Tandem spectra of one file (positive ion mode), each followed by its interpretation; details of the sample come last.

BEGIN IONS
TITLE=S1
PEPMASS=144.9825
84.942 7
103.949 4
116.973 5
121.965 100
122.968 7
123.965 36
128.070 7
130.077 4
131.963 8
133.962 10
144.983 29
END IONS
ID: Reads as inorganic or metal-containing ion. (p = 0.80). Elutes at 9.5 min.

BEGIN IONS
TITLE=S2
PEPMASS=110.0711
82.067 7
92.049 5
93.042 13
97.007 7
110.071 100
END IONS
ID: Ion formula probably C5H8N3+. A better scan would help confirm this. Elutes at 9.5 min.

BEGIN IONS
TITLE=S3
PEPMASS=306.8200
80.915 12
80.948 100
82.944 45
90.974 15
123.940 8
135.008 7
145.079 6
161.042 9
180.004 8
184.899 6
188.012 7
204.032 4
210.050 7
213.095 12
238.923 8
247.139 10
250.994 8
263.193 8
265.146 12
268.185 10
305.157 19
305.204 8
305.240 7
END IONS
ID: Reads as inorganic or metal-containing ion. A better scan would help confirm this. (p = 0.74). Elutes at 9.6 min.

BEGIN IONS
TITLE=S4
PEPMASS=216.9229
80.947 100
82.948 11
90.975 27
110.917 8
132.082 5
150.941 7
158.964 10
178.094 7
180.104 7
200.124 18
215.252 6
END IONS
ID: Likely salt cluster ion: C2O2ClF3Na3+. (p = 0.97). Elutes at 9.7 min.

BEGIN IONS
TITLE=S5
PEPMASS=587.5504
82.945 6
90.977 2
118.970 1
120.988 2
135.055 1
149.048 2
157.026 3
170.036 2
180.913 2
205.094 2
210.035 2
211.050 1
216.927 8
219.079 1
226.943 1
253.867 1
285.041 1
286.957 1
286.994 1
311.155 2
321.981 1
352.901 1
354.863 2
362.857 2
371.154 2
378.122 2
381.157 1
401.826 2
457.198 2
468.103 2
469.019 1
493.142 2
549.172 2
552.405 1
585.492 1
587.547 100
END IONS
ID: Composition C36H72N2NaO2+; not identified further. Another ion of the same compound would help confirm this. Elutes at 9.8 min.

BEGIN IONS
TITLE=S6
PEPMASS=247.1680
80.951 9
83.060 5 C4H7N2+ (loss of C8H12N4)
89.072 6
124.087 100 C6H10N3+ (loss of C6H9N3)
125.091 14
135.972 3
148.088 6
162.998 4
165.119 5
165.930 5
172.088 6 C10H10N3+ (loss of C2H9N3)
182.104 5
185.088 5
189.113 13 C10H13N4+ (loss of C2H6N2)
204.983 4
247.168 19 C12H19N6+ (precursor)
END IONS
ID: Composition C12H19N6+; not identified further. A better scan would help confirm this. (p = 0.96). Elutes at 9.9 min.

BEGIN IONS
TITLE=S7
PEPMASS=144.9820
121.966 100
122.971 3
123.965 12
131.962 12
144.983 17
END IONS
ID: Reads as inorganic or metal-containing ion. (p = 0.80). Elutes at 10.0 min.

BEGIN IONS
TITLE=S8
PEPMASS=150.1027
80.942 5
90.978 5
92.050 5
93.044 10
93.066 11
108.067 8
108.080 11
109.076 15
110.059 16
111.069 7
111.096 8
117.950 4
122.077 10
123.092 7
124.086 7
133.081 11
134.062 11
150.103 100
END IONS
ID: Composition C8H12N3+; not identified further. A better scan would help confirm this. Elutes at 10.0 min.

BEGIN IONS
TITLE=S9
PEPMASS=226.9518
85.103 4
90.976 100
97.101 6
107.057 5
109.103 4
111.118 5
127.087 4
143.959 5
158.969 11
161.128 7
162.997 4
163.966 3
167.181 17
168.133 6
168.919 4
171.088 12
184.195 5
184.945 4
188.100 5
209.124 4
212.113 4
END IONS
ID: Likely salt cluster ion: C3H3O6Na4+. A better scan would help confirm this. (p = 0.95). Elutes at 10.0 min.

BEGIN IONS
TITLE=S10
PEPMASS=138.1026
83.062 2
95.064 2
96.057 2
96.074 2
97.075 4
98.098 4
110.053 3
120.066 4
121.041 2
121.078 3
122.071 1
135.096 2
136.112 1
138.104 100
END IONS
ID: Ion formula probably C7H12N3+. Elutes at 10.0 min.

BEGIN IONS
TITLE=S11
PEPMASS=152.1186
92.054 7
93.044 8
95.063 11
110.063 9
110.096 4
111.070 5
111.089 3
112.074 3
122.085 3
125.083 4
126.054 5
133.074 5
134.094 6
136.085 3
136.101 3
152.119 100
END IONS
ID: Ion formula probably C8H14N3+. A better scan would help confirm this. Elutes at 10.0 min.

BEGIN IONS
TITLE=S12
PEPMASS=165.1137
83.059 8
84.038 5
84.063 4
84.959 18
97.991 4
102.971 4
107.061 12 C6H7N2+ (loss of C2H6N2)
111.942 5
114.951 5
117.962 4
120.076 6
120.978 8
121.085 8
123.077 8
124.087 100 C6H10N3+ (loss of C2H3N)
124.977 5
125.065 9
125.084 19
127.140 3
131.970 4
132.961 8
136.088 6
137.970 5
139.989 4
144.001 4
148.086 38 C8H10N3+ (loss of NH3)
150.070 6
150.117 5
150.960 6
154.964 4
158.950 6
165.114 52 C8H13N4+ (precursor)
END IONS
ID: Ion formula probably C8H13N4+. (p = 0.89). Elutes at 10.0 min.

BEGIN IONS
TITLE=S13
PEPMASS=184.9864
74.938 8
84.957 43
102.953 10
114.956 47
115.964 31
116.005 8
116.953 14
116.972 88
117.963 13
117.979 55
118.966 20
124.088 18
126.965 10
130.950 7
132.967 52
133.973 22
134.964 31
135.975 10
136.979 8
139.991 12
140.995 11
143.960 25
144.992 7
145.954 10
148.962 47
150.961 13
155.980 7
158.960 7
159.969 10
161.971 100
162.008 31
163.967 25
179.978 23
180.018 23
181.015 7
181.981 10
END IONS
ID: Reads as inorganic or metal-containing ion. (p = 0.80). Elutes at 10.1 min.

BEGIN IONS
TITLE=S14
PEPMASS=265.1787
83.060 9 C4H7N2+ (loss of C8H14N4O)
107.063 6
124.085 34
125.067 9
125.087 6
134.058 10 C6H6N4+•
136.930 10
142.097 12 C6H12N3O+ (loss of C6H9N3)
146.071 8 C8H8N3+ (loss of C4H13N3O)
146.933 7
148.054 6
148.089 67
149.091 11
159.895 6
160.916 9
162.117 6
164.082 8 C8H10N3O+ (loss of C4H11N3)
165.114 86 C8H13N4+ (loss of C4H8N2O)
166.073 6 C6H8N5O+ (loss of C6H13N)
166.098 45 C8H12N3O+ (loss of C4H9N3)
176.899 7
190.101 7
190.878 6
206.113 8
206.141 93 C10H16N5+ (loss of C2H5NO)
207.127 100
208.127 6
208.900 6
210.914 13
222.896 10
226.897 7
231.935 6
235.990 7
238.967 8
258.886 6
265.178 12 C12H21N6O+ (precursor)
END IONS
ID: Ion formula probably C12H21N6O+. Another ion of the same compound would help confirm this. (p = 0.56). Elutes at 10.1 min.

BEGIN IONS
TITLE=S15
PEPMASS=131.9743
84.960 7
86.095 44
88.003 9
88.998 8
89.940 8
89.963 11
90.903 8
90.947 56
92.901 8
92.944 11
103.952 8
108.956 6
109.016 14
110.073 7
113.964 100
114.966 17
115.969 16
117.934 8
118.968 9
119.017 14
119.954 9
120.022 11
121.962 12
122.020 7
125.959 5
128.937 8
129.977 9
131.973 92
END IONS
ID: Reads as inorganic or metal-containing ion. (p = 0.65). Elutes at 10.1 min.

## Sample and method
Source: Escherichia coli
Acquired on: maXis 4G
Preparation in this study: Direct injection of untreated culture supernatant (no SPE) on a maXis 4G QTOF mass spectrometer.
Material: culture supernatant
Setting: American Gut bloom isolates
Extract: untreated, no SPE
Method: direct injection, maXis 4G
Study: AMG Bloom Attack untreated supernatant
